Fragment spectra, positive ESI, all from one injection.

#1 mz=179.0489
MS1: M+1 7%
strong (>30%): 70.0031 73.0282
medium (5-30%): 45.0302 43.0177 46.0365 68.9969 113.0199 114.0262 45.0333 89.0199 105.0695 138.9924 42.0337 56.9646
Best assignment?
Low-mass fragments fit 105.0695 C8H9+, 73.0282 C3H5O2+, 45.0333 C2H5O+, 43.0177 C2H3O+, 42.0337 C2H4N+. Observed at 1.9 min. Energy setting: 35.

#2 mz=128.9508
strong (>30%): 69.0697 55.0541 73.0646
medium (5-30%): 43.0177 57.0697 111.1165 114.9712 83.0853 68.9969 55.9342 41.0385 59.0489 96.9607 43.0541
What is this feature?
Tentative composition C2H3Cl2O2+. This spectrum alone may not be enough to confirm it. Much of the strong signal is not assigned to this ion. The spectrum may be mixed. Observed at 1.9 min. Energy setting: 20.

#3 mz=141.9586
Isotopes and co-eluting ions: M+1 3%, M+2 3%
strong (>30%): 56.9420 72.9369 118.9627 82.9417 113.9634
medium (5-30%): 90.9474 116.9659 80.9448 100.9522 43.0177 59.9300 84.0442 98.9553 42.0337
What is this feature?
Reads as inorganic or metal-containing ion. Observed at 2.0 min. Energy setting: 35.

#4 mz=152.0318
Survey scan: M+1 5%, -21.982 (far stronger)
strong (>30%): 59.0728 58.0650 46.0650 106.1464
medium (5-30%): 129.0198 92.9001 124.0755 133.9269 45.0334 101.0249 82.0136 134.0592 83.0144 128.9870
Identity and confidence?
Ion formula C5H7NNaO3+; adduct and structure open. Another ion of the same compound would help confirm this. Observed at 2.0 min. Energy setting: 20.

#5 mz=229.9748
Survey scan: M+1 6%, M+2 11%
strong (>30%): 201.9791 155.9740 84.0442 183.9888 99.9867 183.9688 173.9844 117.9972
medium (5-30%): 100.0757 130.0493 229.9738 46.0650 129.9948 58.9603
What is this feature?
Losses from the precursor: CO to 201.9791, CH2O2 to 183.9688, C2H2O3 to 155.9740. Observed at 2.0 min. Energy setting: 20.

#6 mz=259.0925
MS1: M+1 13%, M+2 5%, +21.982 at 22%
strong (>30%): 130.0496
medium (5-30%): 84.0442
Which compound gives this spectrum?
Ion formula C10H15N2O6+; adduct and structure open. Observed at 2.0 min. Energy setting: 20.
Fragment ions: m/z 84.0442 C4H6NO+; m/z 130.0496 C5H8NO3+

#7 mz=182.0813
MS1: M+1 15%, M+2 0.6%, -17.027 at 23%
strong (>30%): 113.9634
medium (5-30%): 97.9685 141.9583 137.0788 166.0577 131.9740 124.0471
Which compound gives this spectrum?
Tentative composition C9H12NO3+. Much of the strong signal is not assigned to this ion. Observed at 2.0 min. Energy setting: 20.

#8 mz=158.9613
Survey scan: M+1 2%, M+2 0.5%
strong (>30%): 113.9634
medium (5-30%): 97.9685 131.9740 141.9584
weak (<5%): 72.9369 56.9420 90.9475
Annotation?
Reads as inorganic or metal-containing ion. Observed at 2.1 min. Energy setting: 20.

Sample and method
Source: Homo sapiens
MS platform: Thermo Orbitrap Fusion Lumos Tribrid
This injection: health: leukemia, short-term responder to CD19 CAR T therapy; method: reversed-phase positive mode; material: CAR-T cells; treatment: untreated control; outcome: Short term responders
Data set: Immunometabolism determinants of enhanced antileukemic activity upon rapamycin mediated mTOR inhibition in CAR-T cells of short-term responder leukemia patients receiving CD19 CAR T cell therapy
